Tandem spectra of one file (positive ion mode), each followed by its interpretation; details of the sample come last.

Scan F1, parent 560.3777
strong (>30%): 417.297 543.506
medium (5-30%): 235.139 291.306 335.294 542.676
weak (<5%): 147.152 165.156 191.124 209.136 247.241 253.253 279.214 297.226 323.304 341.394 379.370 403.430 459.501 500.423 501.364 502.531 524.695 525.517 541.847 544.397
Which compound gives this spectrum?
Ion formula probably C29H54NO9+. A better scan would help confirm this. Some main peaks are unassigned, so the spectrum may be mixed. RT 18.8 min.

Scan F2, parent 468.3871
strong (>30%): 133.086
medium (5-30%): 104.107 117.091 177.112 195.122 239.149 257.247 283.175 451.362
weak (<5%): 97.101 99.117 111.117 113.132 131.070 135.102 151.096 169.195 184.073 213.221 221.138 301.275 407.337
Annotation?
Ion C24H54NO7+, likely [M+NH4]+ of C24H50O7; structure open. Class: Organooxygen compounds. A better scan would help confirm this. RT 18.8 min.
Candidates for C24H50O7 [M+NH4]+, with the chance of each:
  44% Hexaethylene glycol monododecyl ether, CCCCCCCCCCCCOCCOCCOCCOCCOCCOCCO
  56% something else
Annotated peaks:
  451.362 C24H51O7+ (NH3 lost)
  283.175 C12H27O7+ (C12H27N lost)
  257.247 C16H33O2+
  239.149 C10H23O6+
  195.122 C8H19O5+
  117.091 C6H13O2+
  111.117 C8H15+

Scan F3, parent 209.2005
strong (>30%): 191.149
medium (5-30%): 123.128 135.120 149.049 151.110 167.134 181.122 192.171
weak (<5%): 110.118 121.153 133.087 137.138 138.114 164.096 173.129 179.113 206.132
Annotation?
Ion formula probably C13H25N2+. A better scan would help confirm this. Some main peaks are unassigned, so the spectrum may be mixed. RT 18.9 min.

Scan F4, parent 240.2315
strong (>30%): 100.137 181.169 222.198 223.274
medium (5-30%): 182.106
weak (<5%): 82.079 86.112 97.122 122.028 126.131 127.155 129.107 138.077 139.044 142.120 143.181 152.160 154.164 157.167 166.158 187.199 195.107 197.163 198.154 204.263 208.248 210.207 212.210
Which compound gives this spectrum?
Ion formula probably C15H30NO+. A better scan would help confirm this. Some main peaks are unassigned, so the spectrum may be mixed. RT 18.9 min.

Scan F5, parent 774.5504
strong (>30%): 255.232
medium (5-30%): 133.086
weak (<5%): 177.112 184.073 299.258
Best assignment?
[M+NH4]+ of C38H76O14; a weak lead is CCCCCCCCCCCCCC(=O)OCCOCCOCCOCCOCCOCCOCCOCCOCCOCCOCCOCCO or something close to it. RT 18.9 min.
Candidates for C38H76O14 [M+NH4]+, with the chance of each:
  32% CCCCCCCCCCCCCC(=O)OCCOCCOCCOCCOCCOCCOCCOCCOCCOCCOCCOCCO
  68% something else
Annotated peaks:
  255.232 C16H31O2+
  133.086 C6H13O3+

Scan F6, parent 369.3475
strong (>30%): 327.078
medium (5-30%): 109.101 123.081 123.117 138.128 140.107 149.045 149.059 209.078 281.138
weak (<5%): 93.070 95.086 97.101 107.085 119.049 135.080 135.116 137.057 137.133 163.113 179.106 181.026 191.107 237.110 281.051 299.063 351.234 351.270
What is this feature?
Low-mass fragments fit 138.128 C9H16N+, 123.117 C9H15+, 109.101 C8H13+. No formula scored well. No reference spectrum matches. RT 19.0 min.

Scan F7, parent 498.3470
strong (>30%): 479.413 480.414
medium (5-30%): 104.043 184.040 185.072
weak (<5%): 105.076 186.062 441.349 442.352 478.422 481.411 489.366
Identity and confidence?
Ion formula probably C24H51NO7P+. What was isolated is the M+2 isotope of that ion. RT 19.2 min.

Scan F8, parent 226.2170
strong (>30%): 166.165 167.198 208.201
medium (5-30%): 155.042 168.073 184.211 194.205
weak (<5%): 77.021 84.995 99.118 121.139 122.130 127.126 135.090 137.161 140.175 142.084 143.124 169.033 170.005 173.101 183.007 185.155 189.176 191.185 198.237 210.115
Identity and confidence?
Ion formula probably C14H28NO+. A better scan would help confirm this. Some main peaks are unassigned, so the spectrum may be mixed. RT 19.2 min.

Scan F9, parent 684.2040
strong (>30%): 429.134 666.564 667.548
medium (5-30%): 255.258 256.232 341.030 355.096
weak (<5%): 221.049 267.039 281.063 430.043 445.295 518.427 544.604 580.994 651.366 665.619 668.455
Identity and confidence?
Reads as siloxane background ion. A better scan would help confirm this. RT 19.3 min.

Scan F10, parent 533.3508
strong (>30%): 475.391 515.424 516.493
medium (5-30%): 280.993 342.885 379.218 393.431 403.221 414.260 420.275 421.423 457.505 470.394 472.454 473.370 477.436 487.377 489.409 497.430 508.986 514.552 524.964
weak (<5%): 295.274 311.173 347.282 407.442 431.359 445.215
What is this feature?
Ion formula probably C30H50N2O4P+. Another ion of the same compound would help confirm this. Some main peaks are unassigned, so the spectrum may be mixed. RT 19.4 min.

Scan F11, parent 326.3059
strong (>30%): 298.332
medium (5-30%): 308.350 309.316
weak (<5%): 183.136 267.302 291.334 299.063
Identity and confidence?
Composition C20H40NO2+; not identified further. Some main peaks are unassigned, so the spectrum may be mixed. RT 19.5 min.

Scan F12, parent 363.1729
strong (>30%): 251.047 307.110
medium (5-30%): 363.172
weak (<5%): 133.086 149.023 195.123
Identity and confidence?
Ion formula probably C20H28O4P+. Class: Organic phosphoric acids and derivatives. RT 19.5 min.
Candidates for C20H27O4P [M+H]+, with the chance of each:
  23% bis(4-tert-butylphenyl) hydrogen phosphate, CC(C)(C)c1ccc(OP(=O)(O)Oc2ccc(C(C)(C)C)cc2)cc1
  8% bis(2-tert-butylphenyl) hydrogen phosphate, CC(C)(C)c1ccccc1OP(=O)(O)Oc1ccccc1C(C)(C)C
  69% something else
Annotated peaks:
  363.172 C20H28O4P+ (precursor)
  307.110 C16H20O4P+ (C4H8 lost)
  251.047 C12H12O4P+ (C8H16 lost)

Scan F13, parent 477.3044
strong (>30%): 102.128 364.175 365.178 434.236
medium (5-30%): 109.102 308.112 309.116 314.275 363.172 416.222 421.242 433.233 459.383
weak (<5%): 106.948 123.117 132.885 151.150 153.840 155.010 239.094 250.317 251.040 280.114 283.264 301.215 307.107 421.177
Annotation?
Mass differences fit C4H8 to 421.242. Low-mass fragments fit 109.102 C8H13+, 102.128 C6H16N+. No formula scored well. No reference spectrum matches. RT 19.6 min.

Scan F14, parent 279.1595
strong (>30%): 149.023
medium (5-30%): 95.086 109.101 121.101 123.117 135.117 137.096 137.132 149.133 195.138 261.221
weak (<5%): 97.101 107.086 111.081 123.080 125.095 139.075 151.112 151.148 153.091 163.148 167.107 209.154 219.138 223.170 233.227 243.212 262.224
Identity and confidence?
Ion C16H23O4+, likely [M+H]+ of C16H22O4; structure open. Class: Benzene and substituted derivatives. RT 19.6 min.
Candidates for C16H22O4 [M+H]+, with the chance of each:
  20% Dibutyl phthalate, CCCCOC(=O)c1ccccc1C(=O)OCCCC
  11% Diisobutyl phthalate, CC(C)COC(=O)c1ccccc1C(=O)OCC(C)C
  6% MEHP, CCCCC(CC)COC(=O)c1ccccc1C(=O)O
  4% Octyl hydrogen phthalate, CCCCCCCCOC(=O)c1ccccc1C(=O)O
  59% something else
Annotated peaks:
  209.154 C13H21O2+ (C3H2O2 lost)
  195.138 C12H19O2+ (C4H4O2 lost)
  149.133 C11H17+ (C5H6O4 lost)
  149.023 C8H5O3+ (C8H18O lost)
  137.132 C10H17+ (C6H6O4 lost)
  137.096 C9H13O+ (C7H10O3 lost)
  135.117 C10H15+ (C6H8O4 lost)
  123.117 C9H15+ (C7H8O4 lost)
  121.101 C9H13+ (C7H10O4 lost)
  109.101 C8H13+ (C8H10O4 lost)
  95.086 C7H11+ (C9H12O4 lost)

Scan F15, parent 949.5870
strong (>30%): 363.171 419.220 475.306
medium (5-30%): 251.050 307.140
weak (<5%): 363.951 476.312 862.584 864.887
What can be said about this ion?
Ion formula probably C56H87O8P2+. A better scan would help confirm this. RT 19.7 min.

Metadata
Organism: Homo sapiens
Acquired on: LTQ Orbitrap Velos
Study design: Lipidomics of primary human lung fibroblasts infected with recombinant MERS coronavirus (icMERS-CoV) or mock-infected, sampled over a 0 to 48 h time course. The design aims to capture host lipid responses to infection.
Time: 48 h
Method: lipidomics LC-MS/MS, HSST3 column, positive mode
Treatment: icMERS-CoV infection
Material: primary lung fibroblasts
Data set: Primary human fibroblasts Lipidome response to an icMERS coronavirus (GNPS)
